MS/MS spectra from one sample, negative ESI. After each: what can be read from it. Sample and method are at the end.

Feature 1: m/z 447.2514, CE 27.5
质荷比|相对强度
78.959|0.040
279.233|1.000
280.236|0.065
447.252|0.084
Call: [M-H]- of C22H41O7P; a weak lead is CCCCCC=CCC=CCCCCCCCC(=O)OCC(O)COP(=O)(O)OC or something close to it. Confidence 0.56.
Structure candidates for C22H41O7P [M-H]-, most likely first: CCCCCC=CCC=CCCCCCCCC(=O)OCC(O)COP(=O)(O)OC (0.56) | CCCCCC=CCC=CCCCCCCCC(=O)OC(CO)COP(=O)(O)OC (in silico) (0.06) | other (0.38)
Peak formulas, by exact mass: 447.252 C22H40O7P- (precursor) | 279.233 C18H31O2- | 78.959 O3P-

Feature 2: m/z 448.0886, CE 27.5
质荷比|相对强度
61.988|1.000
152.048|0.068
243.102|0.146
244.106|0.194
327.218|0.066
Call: Formula: undetermined. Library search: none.

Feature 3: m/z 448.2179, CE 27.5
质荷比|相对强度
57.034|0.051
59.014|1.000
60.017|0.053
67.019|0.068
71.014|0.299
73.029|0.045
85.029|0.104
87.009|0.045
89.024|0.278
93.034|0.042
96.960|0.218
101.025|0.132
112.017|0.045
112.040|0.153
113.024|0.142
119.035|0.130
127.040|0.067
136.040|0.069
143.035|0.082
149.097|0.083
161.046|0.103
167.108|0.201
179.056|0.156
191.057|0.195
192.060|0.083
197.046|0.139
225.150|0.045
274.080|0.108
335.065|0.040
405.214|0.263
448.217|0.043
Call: Best ion formula, uncertain: C20H34NO10-. Confidence 0.53.
Peak formulas, by exact mass: 448.217 C20H34NO10- (precursor) | 405.214 C19H33O9- (loss of HNCO) | 225.150 C13H21O3- | 197.046 C9H9O5- | 191.057 C7H11O6- | 179.056 C6H11O6- | 167.108 C10H15O2- | 161.046 C6H9O5- | 149.097 C10H13O- | 143.035 C6H7O4- | 136.040 C7H6NO2- | 127.040 C6H7O3- | 119.035 C4H7O4- | 113.024 C5H5O3- | 112.040 C5H6NO2- | 101.025 C4H5O3- | 93.034 C6H5O- | 89.024 C3H5O3- | 87.009 C3H3O3- | 85.029 C4H5O2- | 73.029 C3H5O2- | 71.014 C3H3O2- | 67.019 C4H3O- | 59.014 C2H3O2- | 57.034 C3H5O-

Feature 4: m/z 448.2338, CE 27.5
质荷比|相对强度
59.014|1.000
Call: C24H34NO7-; most likely C24H35NO7 as [M-H]-. No structure assigned. Confidence 0.80.
Structure candidates for C23H33NO5 [M+HCOO]-, most likely first: CC(=O)OC1CCC2(C)C(=CC(=NO)C3C2CCC2(C)C(OC(C)=O)CCC32)C1 (0.15) | other (0.85)
Peak formulas, by exact mass: 59.014 C2H3O2-

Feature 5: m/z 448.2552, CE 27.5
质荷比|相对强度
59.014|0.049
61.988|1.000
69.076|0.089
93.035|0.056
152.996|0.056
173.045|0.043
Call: Tentative formulas, best first: C21H38NO9- (55% of fragment height). Assuming C21H38NO9-: fragments: 173.045 C7H9O5-, 93.035 C6H5O-, 59.014 C2H3O2-. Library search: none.

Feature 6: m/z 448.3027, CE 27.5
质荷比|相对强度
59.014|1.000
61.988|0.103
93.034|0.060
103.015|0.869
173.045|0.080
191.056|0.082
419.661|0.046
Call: Small ions: 59.014 C2H3O2-. Tentative formulas, best first: C21H42N3O7- (72% of fragment height). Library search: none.

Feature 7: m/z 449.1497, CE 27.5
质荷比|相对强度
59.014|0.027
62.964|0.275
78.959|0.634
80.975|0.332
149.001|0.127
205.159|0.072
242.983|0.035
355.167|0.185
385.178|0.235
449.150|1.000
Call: C19H31O8P2-; most likely C19H32O8P2 as [M-H]-. No structure assigned. Confidence 0.72.
Peak formulas, by exact mass: 449.150 C19H31O8P2- (precursor) | 355.167 C18H28O5P- (loss of CH3O3P) | 242.983 C5H9O7P2- | 205.159 C14H21O- | 149.001 C4H6O4P- | 80.975 H2O3P- | 78.959 O3P- | 59.014 C2H3O2-

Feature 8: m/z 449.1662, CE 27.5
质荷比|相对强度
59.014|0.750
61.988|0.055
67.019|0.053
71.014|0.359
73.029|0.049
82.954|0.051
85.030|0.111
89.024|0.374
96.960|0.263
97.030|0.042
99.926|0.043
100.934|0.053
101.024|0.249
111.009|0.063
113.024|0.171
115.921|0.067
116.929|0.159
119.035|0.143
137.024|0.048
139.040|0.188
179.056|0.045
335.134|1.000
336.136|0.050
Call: C19H29O12-; most likely C19H30O12 as [M-H]-. No structure assigned. Confidence 0.81.
Peak formulas, by exact mass: 335.134 C14H23O9- | 179.056 C6H11O6- | 139.040 C7H7O3- | 137.024 C7H5O3- | 119.035 C4H7O4- | 113.024 C5H5O3- | 111.009 C5H3O3- | 101.024 C4H5O3- | 97.030 C5H5O2- | 89.024 C3H5O3- | 85.030 C4H5O2- | 73.029 C3H5O2- | 71.014 C3H3O2- | 67.019 C4H3O- | 59.014 C2H3O2-

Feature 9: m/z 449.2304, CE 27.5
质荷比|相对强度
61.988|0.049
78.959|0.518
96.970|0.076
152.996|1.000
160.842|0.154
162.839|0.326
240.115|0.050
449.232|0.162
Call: Tentatively the lipid LPA 18:2;O (C21H39O8P, [M-H]-). Confidence 0.90.
Peak formulas, by exact mass: 449.232 C21H38O8P- (precursor) | 152.996 C3H6O5P- | 96.970 H2O4P- | 78.959 O3P-

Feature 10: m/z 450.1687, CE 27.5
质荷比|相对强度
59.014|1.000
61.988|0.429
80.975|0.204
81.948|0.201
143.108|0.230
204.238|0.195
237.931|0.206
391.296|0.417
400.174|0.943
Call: Small ions: 143.108 C8H15O2-, 59.014 C2H3O2-. Formula: undetermined. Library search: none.

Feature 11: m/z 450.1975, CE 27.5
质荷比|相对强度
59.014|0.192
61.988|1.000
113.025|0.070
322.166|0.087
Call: Tentative formulas, best first: C19H32NO11- (89% of fragment height). Assuming C19H32NO11-: main product ions: 322.166 C17H24NO5-, 113.025 C5H5O3-, 59.014 C2H3O2-. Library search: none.

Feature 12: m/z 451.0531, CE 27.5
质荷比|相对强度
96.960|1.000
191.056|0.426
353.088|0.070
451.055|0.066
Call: Best ion formula, uncertain: C16H19O13S-. Confidence 0.70.
Structure candidates for C16H20O13S [M-H]-, most likely first: O=C(CC(OS(=O)(=O)O)c1ccc(O)c(O)c1)OC1CC(O)(C(=O)O)CC(O)C1O (in silico) (0.11) | other (0.89)
Peak formulas, by exact mass: 451.055 C16H19O13S- (precursor) | 353.088 C16H17O9- (loss of H2O4S) | 191.056 C7H11O6- | 96.960 HO4S-

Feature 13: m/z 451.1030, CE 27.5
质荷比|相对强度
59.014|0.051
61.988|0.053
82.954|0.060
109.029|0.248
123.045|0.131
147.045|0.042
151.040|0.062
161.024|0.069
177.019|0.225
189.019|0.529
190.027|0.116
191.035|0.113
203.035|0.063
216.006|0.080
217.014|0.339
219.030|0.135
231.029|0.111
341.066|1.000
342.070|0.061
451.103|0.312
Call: C24H19O9-; most likely C24H20O9 as [M-H]-. No structure assigned. Confidence 1.00.
Structure candidates for C24H20O9 [M-H]-, most likely first: Cinchonain-Ib, O=C1CC(c2ccc(O)c(O)c2)c2c(cc(O)c3c2OC(c2ccc(O)c(O)c2)C(O)C3)O1 (0.30) | cinchonain Id, O=C1CC(c2ccc(O)c(O)c2)c2c(O)cc3c(c2O1)CC(O)C(c1ccc(O)c(O)c1)O3 (0.21) | O=C1CC(c2ccc(O)c(O)c2)c2c(cc3c(c2O)CC(O)C(c2ccc(O)c(O)c2)O3)O1 (0.05) | other (0.44)
Peak formulas, by exact mass: 451.103 C24H19O9- (precursor) | 341.066 C18H13O7- | 231.029 C12H7O5- | 219.030 C11H7O5- | 203.035 C11H7O4- | 191.035 C10H7O4- | 190.027 C10H6O4-• | 177.019 C9H5O4- | 161.024 C9H5O3- | 151.040 C8H7O3- | 147.045 C9H7O2- | 123.045 C7H7O2- | 109.029 C6H5O2- | 59.014 C2H3O2-

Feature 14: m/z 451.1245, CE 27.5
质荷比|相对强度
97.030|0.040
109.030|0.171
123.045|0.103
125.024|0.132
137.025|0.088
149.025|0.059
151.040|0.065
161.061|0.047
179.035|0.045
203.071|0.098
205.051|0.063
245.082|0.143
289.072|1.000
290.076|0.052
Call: [M-H]- of C21H24O11; a weak lead is Catechin 7-O-glucopyranoside, OCC1OC(Oc2cc(O)c3c(c2)OC(c2ccc(O)c(O)c2)C(O)C3)C(O)C(O)C1O or something close to it. Likely class: Flavonoids. Confidence 0.52.
Structure candidates for C21H24O11 [M-H]-, most likely first: Catechin 7-O-glucopyranoside, OCC1OC(Oc2cc(O)c3c(c2)OC(c2ccc(O)c(O)c2)C(O)C3)C(O)C(O)C1O (0.38) | Catechin-5-O-glucoside, OCC1OC(Oc2cc(O)cc3c2CC(O)C(c2ccc(O)c(O)c2)O3)C(O)C(O)C1O (0.14) | other (0.48)
Peak formulas, by exact mass: 289.072 C15H13O6- | 245.082 C14H13O4- | 205.051 C11H9O4- | 203.071 C12H11O3- | 179.035 C9H7O4- | 161.061 C10H9O2- | 151.040 C8H7O3- | 149.025 C8H5O3- | 137.025 C7H5O3- | 125.024 C6H5O3- | 123.045 C7H7O2- | 109.030 C6H5O2- | 97.030 C5H5O2-

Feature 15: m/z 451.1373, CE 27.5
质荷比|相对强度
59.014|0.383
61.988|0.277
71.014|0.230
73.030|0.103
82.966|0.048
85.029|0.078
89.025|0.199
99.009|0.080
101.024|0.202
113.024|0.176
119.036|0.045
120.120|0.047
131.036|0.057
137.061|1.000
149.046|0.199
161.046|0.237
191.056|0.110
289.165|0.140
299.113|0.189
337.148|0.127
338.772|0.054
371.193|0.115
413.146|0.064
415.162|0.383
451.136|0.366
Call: Best ion formula, uncertain: C19H28ClO10-. Confidence 0.81.
Peak formulas, by exact mass: 451.136 C19H28ClO10- (precursor) | 415.162 C19H27O10- (loss of HCl) | 299.113 C14H19O7- | 289.165 C14H25O6- | 191.056 C7H11O6- | 161.046 C6H9O5- | 149.046 C5H9O5- | 137.061 C8H9O2- | 131.036 C5H7O4- | 119.036 C4H7O4- | 113.024 C5H5O3- | 101.024 C4H5O3- | 99.009 C4H3O3- | 89.025 C3H5O3- | 85.029 C4H5O2- | 73.030 C3H5O2- | 71.014 C3H3O2- | 59.014 C2H3O2-

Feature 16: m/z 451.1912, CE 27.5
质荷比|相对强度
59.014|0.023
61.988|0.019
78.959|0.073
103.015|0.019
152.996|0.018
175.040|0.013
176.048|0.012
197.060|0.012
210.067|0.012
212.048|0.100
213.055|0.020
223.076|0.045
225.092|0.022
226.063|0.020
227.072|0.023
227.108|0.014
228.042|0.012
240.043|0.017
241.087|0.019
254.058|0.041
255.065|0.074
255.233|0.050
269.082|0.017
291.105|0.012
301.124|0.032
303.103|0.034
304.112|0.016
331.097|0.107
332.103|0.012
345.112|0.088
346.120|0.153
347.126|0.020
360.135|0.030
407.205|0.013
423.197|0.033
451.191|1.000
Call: Best ion formula, uncertain: C30H27O4-. Confidence 0.63.
Peak formulas, by exact mass: 451.191 C30H27O4- (precursor) | 423.197 C29H27O3- (loss of CO) | 346.120 C22H18O4-• | 331.097 C21H15O4- | 304.112 C20H16O3-• | 303.103 C20H15O3- | 301.124 C21H17O2- | 269.082 C16H13O4- | 254.058 C15H10O4-• | 241.087 C15H13O3- | 240.043 C14H8O4-• | 227.108 C15H15O2- | 227.072 C14H11O3- | 226.063 C14H10O3-• | 225.092 C15H13O2- | 223.076 C15H11O2- | 213.055 C13H9O3- | 212.048 C13H8O3-• | 197.060 C13H9O2- | 175.040 C10H7O3- | 59.014 C2H3O2-

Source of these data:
Study organism: Stemona japonica
MS platform: Q Exactive
Dataset: Reference metabolome of Stemona japonica, several tissues, redundant spectra removed
